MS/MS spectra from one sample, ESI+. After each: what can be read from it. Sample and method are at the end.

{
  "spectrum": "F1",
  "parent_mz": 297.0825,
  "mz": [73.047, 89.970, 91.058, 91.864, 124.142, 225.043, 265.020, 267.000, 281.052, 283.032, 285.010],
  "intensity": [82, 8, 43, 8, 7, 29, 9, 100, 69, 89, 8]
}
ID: Probably not a sample metabolite as such: iron adduct ion, FeC10H25O4S+. Retention time: 172 s. CE 35.

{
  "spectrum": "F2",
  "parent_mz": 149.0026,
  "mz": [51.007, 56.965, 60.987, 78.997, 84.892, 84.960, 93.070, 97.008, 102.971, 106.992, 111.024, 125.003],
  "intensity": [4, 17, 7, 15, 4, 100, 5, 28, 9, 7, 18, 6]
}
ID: Probably not a sample metabolite as such: calcium adduct ion, CaC5H5N2O+. The spectrum may be mixed. Retention time: 174 s. CE 35.

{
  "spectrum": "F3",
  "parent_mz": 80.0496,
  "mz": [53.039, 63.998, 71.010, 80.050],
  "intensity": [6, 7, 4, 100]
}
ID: Best ion formula, uncertain: C5H6N+. Possibly formed in the source. Retention time: 174 s. CE 35.

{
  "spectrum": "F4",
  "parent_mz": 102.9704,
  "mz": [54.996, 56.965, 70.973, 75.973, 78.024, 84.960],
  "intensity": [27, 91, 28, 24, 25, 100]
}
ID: Likely inorganic or metal-containing ion. Retention time: 174 s. CE 35.

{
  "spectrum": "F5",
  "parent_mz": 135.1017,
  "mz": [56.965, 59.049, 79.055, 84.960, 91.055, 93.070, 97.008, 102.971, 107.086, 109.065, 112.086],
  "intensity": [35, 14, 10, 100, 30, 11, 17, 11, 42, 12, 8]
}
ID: Best ion formula, uncertain: C6H15O3+. Much of the strong signal is not assigned to this ion. The spectrum may be mixed. Retention time: 171 s. CE 35.

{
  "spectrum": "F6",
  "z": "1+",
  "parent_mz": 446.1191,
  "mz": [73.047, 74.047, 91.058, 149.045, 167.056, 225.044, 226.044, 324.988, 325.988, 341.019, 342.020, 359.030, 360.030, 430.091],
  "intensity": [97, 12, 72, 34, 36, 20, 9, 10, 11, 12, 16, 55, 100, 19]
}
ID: Likely siloxane background ion. Retention time: 173 s. CE 35.

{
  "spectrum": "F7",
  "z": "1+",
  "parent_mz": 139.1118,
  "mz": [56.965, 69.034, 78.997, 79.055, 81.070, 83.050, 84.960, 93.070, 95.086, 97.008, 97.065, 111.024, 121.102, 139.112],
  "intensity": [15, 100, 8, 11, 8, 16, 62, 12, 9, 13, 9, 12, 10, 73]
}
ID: Likely formula C9H14O ([M+H]+, ion C9H15O+). Class: Organooxygen compounds. Retention time: 173 s. CE 35.
Candidates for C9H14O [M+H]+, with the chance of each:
- 0.49 Isophorone, CC1=CC(=O)CC(C)(C)C1
- 0.09 3,4,5-trimethylcyclohex-2-en-1-one, CC1=CC(=O)CC(C)C1C
- 0.05 3,5-dimethylcyclohept-2-en-1-one, CC1=CC(=O)CCC(C)C1
- 0.05 5-ethyl-3-methylcyclohex-2-en-1-one, CCC1CC(=O)C=C(C)C1
- 0.32 not listed
Peaks:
- 139.112: C9H15O+ precursor
- 121.102: C9H13+ (H2O lost)
- 97.065: C6H9O+ (C3H6 lost)
- 95.086: C7H11+ (C2H4O lost)
- 93.070: C7H9+ (C2H6O lost)
- 83.050: C5H7O+ (C4H8 lost)
- 81.070: C6H9+ (C3H6O lost)
- 79.055: C6H7+ (C3H8O lost)
- 69.034: C4H5O+ (C5H10 lost)

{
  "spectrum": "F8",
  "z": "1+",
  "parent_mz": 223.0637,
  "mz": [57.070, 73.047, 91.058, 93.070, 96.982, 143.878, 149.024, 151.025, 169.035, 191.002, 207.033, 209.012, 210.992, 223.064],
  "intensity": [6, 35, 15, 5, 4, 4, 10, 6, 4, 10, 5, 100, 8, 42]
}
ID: Likely metal adduct ion. Retention time: 172 s. CE 35.

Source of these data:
Species: Vibrio cholerae
Instrument: Thermo Fusion Orbitrap
Study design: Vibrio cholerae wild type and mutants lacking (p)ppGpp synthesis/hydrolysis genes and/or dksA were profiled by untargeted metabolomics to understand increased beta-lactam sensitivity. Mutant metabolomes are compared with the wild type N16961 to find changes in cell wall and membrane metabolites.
Run details: material: bacterial cells; strain: N16961 background; method: rp pos; factor: mutanat; sample source: Bacterial origin
Data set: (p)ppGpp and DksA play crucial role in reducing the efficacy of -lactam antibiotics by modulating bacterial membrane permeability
